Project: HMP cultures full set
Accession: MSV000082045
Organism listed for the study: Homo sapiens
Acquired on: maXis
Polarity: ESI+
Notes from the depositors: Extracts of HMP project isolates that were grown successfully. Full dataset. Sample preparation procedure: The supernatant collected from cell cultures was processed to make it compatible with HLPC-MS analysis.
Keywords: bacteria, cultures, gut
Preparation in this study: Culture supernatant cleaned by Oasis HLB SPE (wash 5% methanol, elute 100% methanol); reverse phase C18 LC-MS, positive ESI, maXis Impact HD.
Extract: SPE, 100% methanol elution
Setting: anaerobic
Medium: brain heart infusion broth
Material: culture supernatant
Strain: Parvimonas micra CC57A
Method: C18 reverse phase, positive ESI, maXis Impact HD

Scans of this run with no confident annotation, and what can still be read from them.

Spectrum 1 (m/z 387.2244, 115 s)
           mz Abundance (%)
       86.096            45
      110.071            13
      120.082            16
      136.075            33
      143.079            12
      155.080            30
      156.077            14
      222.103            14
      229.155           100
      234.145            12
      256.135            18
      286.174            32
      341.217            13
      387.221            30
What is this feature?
Likely formula C17H30N4O6 ([M+H]+, ion C17H31N4O6+). This scan alone may not settle the call.
Fragment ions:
86.096 C5H12N+
110.071 C5H8N3+
136.075 C8H10NO+
229.155 C11H21N2O3+
286.174 C13H24N3O4+
341.217 C16H29N4O4+
387.221 C17H31N4O6+ (precursor)

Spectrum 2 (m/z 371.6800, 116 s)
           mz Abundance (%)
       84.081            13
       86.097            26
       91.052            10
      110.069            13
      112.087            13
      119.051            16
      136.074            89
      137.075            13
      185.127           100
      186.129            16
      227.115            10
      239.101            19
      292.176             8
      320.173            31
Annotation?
Small ions: 86.097 C5H12N+, 84.081 C5H10N+.

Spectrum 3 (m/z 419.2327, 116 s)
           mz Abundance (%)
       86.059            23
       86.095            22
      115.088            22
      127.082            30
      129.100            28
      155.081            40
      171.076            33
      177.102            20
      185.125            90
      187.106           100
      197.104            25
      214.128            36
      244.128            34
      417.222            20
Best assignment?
Small ions: 86.095 C5H12N+, 86.059 C4H8NO+.

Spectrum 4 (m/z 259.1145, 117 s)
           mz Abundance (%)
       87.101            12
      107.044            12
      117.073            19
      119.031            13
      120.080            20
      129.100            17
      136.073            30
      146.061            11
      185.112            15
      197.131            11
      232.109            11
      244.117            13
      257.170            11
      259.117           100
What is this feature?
Neutral losses: C2H2O3 to 185.112.

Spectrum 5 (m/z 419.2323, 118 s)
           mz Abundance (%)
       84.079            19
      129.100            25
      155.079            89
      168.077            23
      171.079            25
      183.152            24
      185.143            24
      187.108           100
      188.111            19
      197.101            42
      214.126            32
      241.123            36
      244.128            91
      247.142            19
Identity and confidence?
Small ions: 84.079 C5H10N+.

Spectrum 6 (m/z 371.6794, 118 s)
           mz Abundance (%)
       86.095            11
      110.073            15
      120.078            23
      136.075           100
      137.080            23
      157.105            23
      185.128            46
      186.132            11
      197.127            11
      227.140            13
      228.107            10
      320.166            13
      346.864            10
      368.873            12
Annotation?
Small ions: 86.095 C5H12N+.

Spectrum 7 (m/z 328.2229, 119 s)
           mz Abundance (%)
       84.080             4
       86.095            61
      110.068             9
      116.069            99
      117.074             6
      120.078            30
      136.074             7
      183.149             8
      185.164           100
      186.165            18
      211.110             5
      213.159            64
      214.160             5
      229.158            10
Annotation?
Tentatively Ile-Val-Pro, CCC(C)C(N)C(=O)NC(C(=O)N1CCCC1C(=O)O)C(C)C or a related isomer (C16H29N3O4, [M+H]+). Class: Carboxylic acids and derivatives.
Fragment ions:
84.080 C5H10N+
86.095 C5H12N+
116.069 C5H10NO2+
136.074 C8H10NO+
183.149 C10H19N2O+
185.164 C10H21N2O+
213.159 C11H21N2O2+
229.158 C14H19N3+•
Ranked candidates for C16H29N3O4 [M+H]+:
Val-Leu-Pro, CC(C)CC(NC(=O)C(N)C(C)C)C(=O)N1CCCC1C(=O)O, p=0.29
Val-Ile-Pro, CCC(C)C(NC(=O)C(N)C(C)C)C(=O)N1CCCC1C(=O)O, p=0.14
Ile-Val-Pro, CCC(C)C(N)C(=O)NC(C(=O)N1CCCC1C(=O)O)C(C)C, p=0.06
Leu-Val-Pro, CC(C)CC(N)C(=O)NC(C(=O)N1CCCC1C(=O)O)C(C)C, p=0.05
other, p=0.46

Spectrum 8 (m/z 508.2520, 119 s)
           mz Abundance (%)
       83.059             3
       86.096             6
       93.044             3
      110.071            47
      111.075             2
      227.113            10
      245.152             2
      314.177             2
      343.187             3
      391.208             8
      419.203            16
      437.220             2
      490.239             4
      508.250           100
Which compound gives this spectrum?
Likely formula C22H33N7O7 ([M+H]+, ion C22H34N7O7+). Class: Polypeptides.
Fragment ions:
83.059 C4H7N2+
86.096 C5H12N+
93.044 C5H5N2+
110.071 C5H8N3+
314.177 C8H24N7O6+
391.208 C18H27N6O4+
419.203 C19H27N6O5+
490.239 C22H32N7O6+
Ranked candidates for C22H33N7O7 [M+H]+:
CC(C)CC(NC(=O)CNC(=O)C1CCC(=O)N1)C(=O)NC(Cc1cnc[nH]1)C(=O)NC(C)C(=O)O (in silico), p=0.12
CCC(C)C(NC(=O)CNC(=O)C1CCC(=O)N1)C(=O)NC(Cc1cnc[nH]1)C(=O)NC(C)C(=O)O (in silico), p=0.07
other, p=0.81

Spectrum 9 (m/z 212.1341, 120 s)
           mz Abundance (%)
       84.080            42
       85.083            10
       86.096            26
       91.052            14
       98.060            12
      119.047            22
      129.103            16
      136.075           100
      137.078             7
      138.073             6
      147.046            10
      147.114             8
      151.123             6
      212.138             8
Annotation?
Small ions: 151.123 C9H15N2+.

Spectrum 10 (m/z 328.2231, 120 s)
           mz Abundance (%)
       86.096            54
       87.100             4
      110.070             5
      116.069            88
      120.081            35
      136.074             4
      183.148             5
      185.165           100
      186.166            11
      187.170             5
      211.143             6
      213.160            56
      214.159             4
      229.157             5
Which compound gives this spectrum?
Tentatively Ile-Val-Pro, CCC(C)C(N)C(=O)NC(C(=O)N1CCCC1C(=O)O)C(C)C or a related isomer (C16H29N3O4, [M+H]+).
Fragment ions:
86.096 C5H12N+
116.069 C5H10NO2+
183.148 C10H19N2O+
185.165 C10H21N2O+
211.143 C11H19N2O2+
213.160 C11H21N2O2+
Ranked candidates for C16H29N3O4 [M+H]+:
Val-Leu-Pro, CC(C)CC(NC(=O)C(N)C(C)C)C(=O)N1CCCC1C(=O)O, p=0.29
Val-Ile-Pro, CCC(C)C(NC(=O)C(N)C(C)C)C(=O)N1CCCC1C(=O)O, p=0.14
Ile-Val-Pro, CCC(C)C(N)C(=O)NC(C(=O)N1CCCC1C(=O)O)C(C)C, p=0.06
Leu-Val-Pro, CC(C)CC(N)C(=O)NC(C(=O)N1CCCC1C(=O)O)C(C)C, p=0.05
other, p=0.46

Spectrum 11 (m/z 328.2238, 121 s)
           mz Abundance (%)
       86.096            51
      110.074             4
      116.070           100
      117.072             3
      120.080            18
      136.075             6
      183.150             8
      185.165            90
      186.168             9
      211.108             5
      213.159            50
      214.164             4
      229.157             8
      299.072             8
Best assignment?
Tentatively Ile-Val-Pro, CCC(C)C(N)C(=O)NC(C(=O)N1CCCC1C(=O)O)C(C)C or a related isomer (C16H29N3O4, [M+H]+).
Fragment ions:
86.096 C5H12N+
116.070 C5H10NO2+
136.075 C8H10NO+
183.150 C10H19N2O+
185.165 C10H21N2O+
211.108 C10H15N2O3+
213.159 C11H21N2O2+
Ranked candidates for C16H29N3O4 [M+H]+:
Val-Leu-Pro, CC(C)CC(NC(=O)C(N)C(C)C)C(=O)N1CCCC1C(=O)O, p=0.29
Val-Ile-Pro, CCC(C)C(NC(=O)C(N)C(C)C)C(=O)N1CCCC1C(=O)O, p=0.14
Ile-Val-Pro, CCC(C)C(N)C(=O)NC(C(=O)N1CCCC1C(=O)O)C(C)C, p=0.06
Leu-Val-Pro, CC(C)CC(N)C(=O)NC(C(=O)N1CCCC1C(=O)O)C(C)C, p=0.05
other, p=0.46

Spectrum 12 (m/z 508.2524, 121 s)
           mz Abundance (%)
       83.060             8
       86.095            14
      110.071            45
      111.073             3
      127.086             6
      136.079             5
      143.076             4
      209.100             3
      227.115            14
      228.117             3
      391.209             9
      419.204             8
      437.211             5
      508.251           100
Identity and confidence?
Likely formula C22H33N7O7 ([M+H]+, ion C22H34N7O7+).
Fragment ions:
83.060 C4H7N2+
86.095 C5H12N+
110.071 C5H8N3+
127.086 C6H11N2O+
209.100 C8H17O6+
391.209 C18H27N6O4+
437.211 C19H29N6O6+
508.251 C22H34N7O7+ (precursor)
Ranked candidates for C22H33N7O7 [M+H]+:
CCC(C)C(NC(=O)CNC(=O)C1CCC(=O)N1)C(=O)NC(Cc1cnc[nH]1)C(=O)NC(C)C(=O)O (in silico), p=0.21
other, p=0.79

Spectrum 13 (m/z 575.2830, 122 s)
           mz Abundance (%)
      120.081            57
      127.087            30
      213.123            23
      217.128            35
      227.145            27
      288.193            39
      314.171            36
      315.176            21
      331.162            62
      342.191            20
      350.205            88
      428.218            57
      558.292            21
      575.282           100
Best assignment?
Tentatively NC(=O)CCC(NC(=O)C1CCCN1C(=O)C1CCCN1C(=O)C(N)Cc1ccccc1)C(=O)NC(CO)C(=O)O or a related isomer (C27H38N6O8, [M+H]+). Class: Polypeptides. This scan alone may not settle the call.
Fragment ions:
127.087 C6H11N2O+
213.123 C10H17N2O3+
217.128 C8H17N4O3+
350.205 C18H28N3O4+
428.218 C23H30N3O5+
575.282 C27H39N6O8+ (precursor)
Ranked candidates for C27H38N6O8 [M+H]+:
NC(=O)CCC(NC(=O)C1CCCN1C(=O)C1CCCN1C(=O)C(N)Cc1ccccc1)C(=O)NC(CO)C(=O)O, p=0.68
other, p=0.32

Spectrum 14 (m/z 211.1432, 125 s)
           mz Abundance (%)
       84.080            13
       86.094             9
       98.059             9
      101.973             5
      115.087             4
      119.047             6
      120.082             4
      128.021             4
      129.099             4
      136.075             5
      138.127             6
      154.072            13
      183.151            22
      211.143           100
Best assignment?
Ion formula probably C11H19N2O2+.

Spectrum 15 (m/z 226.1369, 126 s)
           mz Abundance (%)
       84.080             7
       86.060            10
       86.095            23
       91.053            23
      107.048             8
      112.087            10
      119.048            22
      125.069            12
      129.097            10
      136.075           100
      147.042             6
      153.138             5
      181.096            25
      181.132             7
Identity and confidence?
Small ions: 86.095 C5H12N+, 84.080 C5H10N+.

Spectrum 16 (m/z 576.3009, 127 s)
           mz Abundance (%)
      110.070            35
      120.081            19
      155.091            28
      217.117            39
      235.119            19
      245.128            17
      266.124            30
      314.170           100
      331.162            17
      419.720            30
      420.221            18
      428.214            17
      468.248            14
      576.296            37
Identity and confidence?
Ion formula probably C28H42N5O8+. This scan alone may not settle the call.
Fragment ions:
110.070 C5H8N3+
155.091 C6H11N4O+
217.117 C9H17N2O4+
245.128 C14H17N2O2+
314.170 C14H24N3O5+
420.221 C20H30N5O5+
468.248 C26H34N3O5+
576.296 C28H42N5O8+ (precursor)

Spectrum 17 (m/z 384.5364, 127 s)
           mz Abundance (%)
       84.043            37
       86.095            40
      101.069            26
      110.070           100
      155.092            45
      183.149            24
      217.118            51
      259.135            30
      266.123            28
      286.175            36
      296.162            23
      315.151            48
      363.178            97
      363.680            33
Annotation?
Small ions: 101.069 C4H9N2O+, 86.095 C5H12N+.

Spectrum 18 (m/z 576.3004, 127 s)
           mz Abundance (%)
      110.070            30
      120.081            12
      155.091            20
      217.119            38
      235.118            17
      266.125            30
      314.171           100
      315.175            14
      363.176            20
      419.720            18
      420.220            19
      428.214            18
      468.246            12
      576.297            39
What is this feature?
Ion formula probably C28H42N5O8+. This scan alone may not settle the call.
Fragment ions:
110.070 C5H8N3+
155.091 C6H11N4O+
217.119 C9H17N2O4+
576.297 C28H42N5O8+ (precursor)

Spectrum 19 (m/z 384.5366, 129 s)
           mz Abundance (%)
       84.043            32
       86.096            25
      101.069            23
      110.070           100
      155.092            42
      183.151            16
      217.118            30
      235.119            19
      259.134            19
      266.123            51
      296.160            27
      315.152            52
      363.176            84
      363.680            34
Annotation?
Small ions: 101.069 C4H9N2O+, 86.096 C5H12N+.

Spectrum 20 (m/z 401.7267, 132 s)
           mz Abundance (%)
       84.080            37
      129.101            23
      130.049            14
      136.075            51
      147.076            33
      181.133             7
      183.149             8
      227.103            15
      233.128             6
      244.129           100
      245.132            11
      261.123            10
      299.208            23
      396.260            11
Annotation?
Small ions: 130.049 C5H8NO3+, 84.080 C5H10N+.

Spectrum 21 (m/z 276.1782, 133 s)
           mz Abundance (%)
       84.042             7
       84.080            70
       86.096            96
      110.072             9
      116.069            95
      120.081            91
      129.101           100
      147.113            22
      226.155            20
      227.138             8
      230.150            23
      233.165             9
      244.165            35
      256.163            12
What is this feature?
Small ions: 116.069 C5H10NO2+, 86.096 C5H12N+, 84.080 C5H10N+.

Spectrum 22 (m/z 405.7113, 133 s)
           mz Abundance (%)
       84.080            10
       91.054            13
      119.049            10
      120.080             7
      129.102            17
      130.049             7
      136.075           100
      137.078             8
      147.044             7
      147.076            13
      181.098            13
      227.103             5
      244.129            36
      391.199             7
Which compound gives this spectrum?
Small ions: 130.049 C5H8NO3+, 91.054 C7H7+, 84.080 C5H10N+.

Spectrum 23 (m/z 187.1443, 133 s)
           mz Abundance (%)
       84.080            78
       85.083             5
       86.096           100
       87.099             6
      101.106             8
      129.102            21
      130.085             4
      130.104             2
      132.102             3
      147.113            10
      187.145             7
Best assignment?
Likely formula C9H18N2O2 ([M+H]+, ion C9H19N2O2+). Class: Carboxylic acids and derivatives.
Fragment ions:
84.080 C5H10N+
86.096 C5H12N+
101.106 C5H13N2+
129.102 C6H13N2O+
147.113 C6H15N2O2+
187.145 C9H19N2O2+ (precursor)

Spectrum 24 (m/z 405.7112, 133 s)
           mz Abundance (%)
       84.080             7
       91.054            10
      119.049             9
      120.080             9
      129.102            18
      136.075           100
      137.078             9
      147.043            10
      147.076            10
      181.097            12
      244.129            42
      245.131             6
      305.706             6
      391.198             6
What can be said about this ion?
Small ions: 91.054 C7H7+, 84.080 C5H10N+.

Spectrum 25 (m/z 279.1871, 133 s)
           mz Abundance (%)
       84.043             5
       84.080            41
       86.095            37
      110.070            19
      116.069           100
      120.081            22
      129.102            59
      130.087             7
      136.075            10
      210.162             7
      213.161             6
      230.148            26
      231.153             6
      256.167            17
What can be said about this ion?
Ion formula probably C19H23N2+. This scan alone may not settle the call. Some main peaks are unassigned, so the spectrum may be mixed.

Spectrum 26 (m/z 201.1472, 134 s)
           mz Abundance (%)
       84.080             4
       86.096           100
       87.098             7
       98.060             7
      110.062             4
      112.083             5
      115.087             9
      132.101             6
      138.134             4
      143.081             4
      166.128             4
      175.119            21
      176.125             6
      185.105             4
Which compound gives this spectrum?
No annotation.

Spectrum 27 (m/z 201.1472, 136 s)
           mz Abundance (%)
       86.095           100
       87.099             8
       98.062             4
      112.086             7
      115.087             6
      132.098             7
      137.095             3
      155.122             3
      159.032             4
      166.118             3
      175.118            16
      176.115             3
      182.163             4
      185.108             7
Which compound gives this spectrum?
No confident match or formula.

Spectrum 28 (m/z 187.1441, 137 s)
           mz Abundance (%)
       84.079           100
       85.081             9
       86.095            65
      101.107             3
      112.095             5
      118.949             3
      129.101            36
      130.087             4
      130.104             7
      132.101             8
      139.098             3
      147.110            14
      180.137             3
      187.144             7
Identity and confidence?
Likely formula C9H18N2O2 ([M+H]+, ion C9H19N2O2+).
Fragment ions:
84.079 C5H10N+
86.095 C5H12N+
129.101 C6H13N2O+
132.101 C6H14NO2+
187.144 C9H19N2O2+ (precursor)

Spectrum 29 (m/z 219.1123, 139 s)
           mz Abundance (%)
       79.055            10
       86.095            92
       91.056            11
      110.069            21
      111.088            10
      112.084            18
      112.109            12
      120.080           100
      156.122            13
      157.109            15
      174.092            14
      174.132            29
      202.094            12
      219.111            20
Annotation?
Likely formula C12H14N2O2 ([M+H]+, ion C12H15N2O2+). Some main peaks are unassigned, so the spectrum may be mixed.
